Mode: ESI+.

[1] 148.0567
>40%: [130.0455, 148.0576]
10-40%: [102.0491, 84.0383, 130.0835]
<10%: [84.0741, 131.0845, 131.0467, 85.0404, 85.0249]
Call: Best ion formula, uncertain: C3H11NNaO4+. Another ion of the same compound would help confirm this. (p = 0.60). RT 0.2 min.
Fragment ions: 130.0455 C3H9NNaO3+ | 148.0576 C3H11NNaO4+ (precursor)

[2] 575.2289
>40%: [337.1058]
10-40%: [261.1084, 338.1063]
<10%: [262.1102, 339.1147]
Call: Best ion formula, uncertain: C31H36NaO9+. (p = 0.60). RT 3.4 min.

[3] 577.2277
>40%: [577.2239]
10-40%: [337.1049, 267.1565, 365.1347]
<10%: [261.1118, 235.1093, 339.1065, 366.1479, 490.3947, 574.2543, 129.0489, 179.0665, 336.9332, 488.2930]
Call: C27H38NaO12+; most likely C27H38O12 as [M+Na]+. No structure assigned. Another ion of the same compound would help confirm this. (p = 0.75). RT 2.7 min.
Fragment ions: 179.0665 C8H12NaO3+ | 261.1118 C15H17O4+ | 337.1049 C18H18NaO5+ | 365.1347 C20H22NaO5+ | 577.2239 C27H38NaO12+ (precursor)

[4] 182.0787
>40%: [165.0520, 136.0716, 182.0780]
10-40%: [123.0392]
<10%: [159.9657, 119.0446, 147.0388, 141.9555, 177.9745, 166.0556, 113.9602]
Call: Best ion formula, uncertain: C7H13NNaO3+. This scan alone may not settle the call. (p = 0.84). RT 0.3 min.
Fragment ions: 119.0446 C6H8NaO+ | 136.0716 C6H11NNaO+ | 165.0520 C7H10NaO3+ | 182.0780 C7H13NNaO3+ (precursor)

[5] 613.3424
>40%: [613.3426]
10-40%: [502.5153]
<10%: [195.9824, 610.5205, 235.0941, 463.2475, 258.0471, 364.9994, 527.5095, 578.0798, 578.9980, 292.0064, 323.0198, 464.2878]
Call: Best ion formula, uncertain: C26H54NaO14+. Another ion of the same compound would help confirm this. RT 2.7 min.

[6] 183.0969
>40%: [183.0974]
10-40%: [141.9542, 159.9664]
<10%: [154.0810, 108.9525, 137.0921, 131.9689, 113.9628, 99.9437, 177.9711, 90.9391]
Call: Reads as inorganic or metal-containing ion. This scan alone may not settle the call. (p = 0.78). RT 1.5 min.

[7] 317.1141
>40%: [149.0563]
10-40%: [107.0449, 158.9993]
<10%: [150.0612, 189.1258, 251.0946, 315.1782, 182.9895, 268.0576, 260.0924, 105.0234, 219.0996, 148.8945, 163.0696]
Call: C19H18NaO3+; most likely C19H18O3 as [M+Na]+. No structure assigned. Another ion of the same compound would help confirm this. (p = 0.79). RT 3.0 min.
Fragment ions: 107.0449 C5H8NaO+ | 149.0563 C7H10NaO2+

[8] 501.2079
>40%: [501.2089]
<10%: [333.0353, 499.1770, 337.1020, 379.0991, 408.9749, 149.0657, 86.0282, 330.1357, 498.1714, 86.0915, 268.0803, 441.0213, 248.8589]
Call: Composition C25H34NaO9+; not identified further. Another ion of the same compound would help confirm this. RT 2.8 min.

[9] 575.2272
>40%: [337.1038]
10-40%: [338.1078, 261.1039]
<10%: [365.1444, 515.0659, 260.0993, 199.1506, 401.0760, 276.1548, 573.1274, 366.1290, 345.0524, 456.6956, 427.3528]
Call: C31H36NaO9+; most likely C31H36O9 as [M+Na]+. No structure assigned. This scan alone may not settle the call. (p = 0.74). RT 3.3 min.

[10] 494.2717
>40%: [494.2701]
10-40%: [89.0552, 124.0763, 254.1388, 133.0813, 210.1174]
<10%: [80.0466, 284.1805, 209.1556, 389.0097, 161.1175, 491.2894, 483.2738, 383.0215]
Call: Best ion formula, uncertain: C26H40NO8+. Another ion of the same compound would help confirm this. RT 2.9 min.

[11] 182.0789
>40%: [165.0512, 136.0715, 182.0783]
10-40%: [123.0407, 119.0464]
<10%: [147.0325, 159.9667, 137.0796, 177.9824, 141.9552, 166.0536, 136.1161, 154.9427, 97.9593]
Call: Best ion formula, uncertain: C9H12NO3+. This scan alone may not settle the call. RT 0.4 min.

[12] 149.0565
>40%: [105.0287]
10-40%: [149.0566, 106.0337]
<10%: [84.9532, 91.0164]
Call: Composition C7H10NaO2+; not identified further. This scan alone may not settle the call. Much of the strong signal is not assigned to this ion. RT 0.0 min.

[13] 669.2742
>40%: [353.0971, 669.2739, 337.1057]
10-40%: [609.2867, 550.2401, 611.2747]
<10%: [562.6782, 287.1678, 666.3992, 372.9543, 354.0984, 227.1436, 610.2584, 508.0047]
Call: Unknown. RT 3.7 min.

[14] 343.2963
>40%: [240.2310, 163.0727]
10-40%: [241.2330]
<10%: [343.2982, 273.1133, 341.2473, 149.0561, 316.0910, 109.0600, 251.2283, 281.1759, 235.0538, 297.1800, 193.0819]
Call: Best ion formula, uncertain: C19H39N2O3+. This scan alone may not settle the call. (p = 0.87). RT 3.7 min.
Fragment ions: 109.0600 C2H9N2O3+ | 240.2310 C15H30NO+

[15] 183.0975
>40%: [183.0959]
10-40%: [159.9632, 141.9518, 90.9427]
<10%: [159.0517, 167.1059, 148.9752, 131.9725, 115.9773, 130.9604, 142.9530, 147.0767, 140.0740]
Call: Reads as inorganic or metal-containing ion. This scan alone may not settle the call. (p = 0.78). RT 1.4 min.

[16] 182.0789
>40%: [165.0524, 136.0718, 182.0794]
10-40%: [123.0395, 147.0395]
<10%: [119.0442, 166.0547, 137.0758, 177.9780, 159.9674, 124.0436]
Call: Best ion formula, uncertain: C9H12NO3+. Class: Carboxylic acids and derivatives. This scan alone may not settle the call. (p = 0.89). RT 0.4 min.
Fragment ions: 165.0524 C9H9O3+ | 182.0794 C9H12NO3+ (precursor)

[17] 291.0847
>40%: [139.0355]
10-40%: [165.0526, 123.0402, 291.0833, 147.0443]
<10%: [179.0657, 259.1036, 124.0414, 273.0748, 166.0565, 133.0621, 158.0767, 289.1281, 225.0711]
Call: Composition C15H15O6+; not identified further. This scan alone may not settle the call. Much of the strong signal is not assigned to this ion. RT 2.1 min.

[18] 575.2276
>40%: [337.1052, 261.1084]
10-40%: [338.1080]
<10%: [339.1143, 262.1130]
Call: Best ion formula, uncertain: C31H36NaO9+. (p = 0.60). RT 3.4 min.

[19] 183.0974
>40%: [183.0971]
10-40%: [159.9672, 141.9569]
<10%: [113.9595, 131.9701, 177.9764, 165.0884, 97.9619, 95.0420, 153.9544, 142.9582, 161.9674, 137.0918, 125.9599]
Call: Reads as inorganic or metal-containing ion. (p = 0.80). RT 1.5 min.

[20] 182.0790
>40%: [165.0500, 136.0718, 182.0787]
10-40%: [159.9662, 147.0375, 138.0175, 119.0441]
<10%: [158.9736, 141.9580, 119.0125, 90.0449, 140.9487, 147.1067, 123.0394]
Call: Best ion formula, uncertain: C9H12NO3+. This scan alone may not settle the call. RT 0.3 min.

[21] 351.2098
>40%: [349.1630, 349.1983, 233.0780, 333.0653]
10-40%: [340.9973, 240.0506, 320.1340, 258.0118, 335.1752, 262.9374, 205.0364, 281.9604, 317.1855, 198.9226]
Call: Best ion formula, uncertain: C18H32NaO5+. This scan alone may not settle the call. RT 3.2 min.

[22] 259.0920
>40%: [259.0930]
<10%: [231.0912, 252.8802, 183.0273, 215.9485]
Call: Best ion formula, uncertain: C13H16NaO4+. This scan alone may not settle the call. RT 3.6 min.

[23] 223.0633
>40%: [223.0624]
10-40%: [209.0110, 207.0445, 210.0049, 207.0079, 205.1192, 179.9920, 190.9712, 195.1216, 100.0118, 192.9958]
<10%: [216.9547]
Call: Reads as siloxane background ion. This scan alone may not settle the call. (p = 0.93). RT 3.6 min.

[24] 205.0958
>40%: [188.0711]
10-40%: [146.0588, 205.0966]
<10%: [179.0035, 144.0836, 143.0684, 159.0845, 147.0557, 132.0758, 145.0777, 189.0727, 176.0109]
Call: Likely Tryptophan, NC(Cc1c[nH]c2ccccc12)C(=O)O (C11H12N2O2, [M+H]+). Class: Indoles and derivatives. This scan alone may not settle the call. (p = 0.87). RT 1.3 min.
Ranked candidates for C11H12N2O2 [M+H]+: Tryptophan, NC(Cc1c[nH]c2ccccc12)C(=O)O, p=0.87 | something else, p=0.13
Fragment ions: 146.0588 C9H8NO+ | 147.0557 C8H7N2O+ | 188.0711 C11H10NO2+ | 205.0966 C11H13N2O2+ (precursor)

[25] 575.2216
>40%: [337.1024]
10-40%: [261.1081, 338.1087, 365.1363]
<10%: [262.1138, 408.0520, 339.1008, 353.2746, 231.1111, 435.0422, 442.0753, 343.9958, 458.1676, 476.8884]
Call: Best ion formula, uncertain: C31H36NaO9+. (p = 0.60). RT 3.3 min.
Fragment ions: 261.1081 C13H18NaO4+

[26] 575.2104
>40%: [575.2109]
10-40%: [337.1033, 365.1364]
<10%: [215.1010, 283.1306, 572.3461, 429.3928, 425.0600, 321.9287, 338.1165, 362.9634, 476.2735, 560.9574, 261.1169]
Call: Best ion formula, uncertain: C27H36NaO12+. This scan alone may not settle the call. RT 2.6 min.

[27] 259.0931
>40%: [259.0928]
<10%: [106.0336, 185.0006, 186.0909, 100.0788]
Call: Best ion formula, uncertain: C13H16NaO4+. This scan alone may not settle the call. RT 3.5 min.

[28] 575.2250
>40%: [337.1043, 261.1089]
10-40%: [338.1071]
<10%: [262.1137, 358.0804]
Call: Best ion formula, uncertain: C31H36NaO9+. (p = 0.60). RT 3.4 min.

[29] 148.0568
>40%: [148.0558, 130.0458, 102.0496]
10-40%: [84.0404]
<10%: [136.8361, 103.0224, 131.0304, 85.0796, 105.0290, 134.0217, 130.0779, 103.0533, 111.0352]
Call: Best ion formula, uncertain: C3H11NNaO4+. Another ion of the same compound would help confirm this. (p = 0.77). RT 0.3 min.
Fragment ions: 84.0404 C2H7NNaO+ | 130.0458 C3H9NNaO3+ | 131.0304 C3H8NaO4+ | 148.0558 C3H11NNaO4+ (precursor)

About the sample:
Organism or sample type: Homo sapiens
Instrument: maXis
Run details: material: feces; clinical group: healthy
Data set: DrugMetabolism
Repository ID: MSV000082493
